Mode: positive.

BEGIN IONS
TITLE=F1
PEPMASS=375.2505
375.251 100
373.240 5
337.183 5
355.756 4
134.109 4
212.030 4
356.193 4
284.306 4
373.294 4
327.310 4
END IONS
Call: The ion is C21H36NaO4+. This ion alone may not settle the call. Retention time: 513 s.

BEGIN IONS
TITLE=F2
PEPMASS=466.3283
466.327 100 precursor
294.316 52 C20H40N+
312.327 13
425.300 9 C21H46O6P+ (C2H3N lost)
295.321 7
392.297 5
448.317 5 C23H47NO5P+ (H2O lost)
155.012 3
423.295 3
450.330 3
END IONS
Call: A weak lead: LPE O-18:1, C23H48NO6P, [M+H]+. This scan alone may not settle the call. Estimated probability 0.54. Retention time: 514 s.

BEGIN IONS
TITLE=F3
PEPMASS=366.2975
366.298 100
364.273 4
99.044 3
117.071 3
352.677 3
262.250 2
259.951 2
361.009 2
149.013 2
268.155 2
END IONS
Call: The ion is C20H41NNaO3+. This ion alone may not settle the call. Retention time: 514 s.

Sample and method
Source: Mus musculus
Acquired on: maXis
This injection: method: reverse phase C18, ESI positive, maXis Impact HD; time: 2-3 months; health: TGFbrko; strain: FVB; extract: ethanol-water (9:1); treatment: normal chow diet; material: feces; antibiotics: none
Dataset: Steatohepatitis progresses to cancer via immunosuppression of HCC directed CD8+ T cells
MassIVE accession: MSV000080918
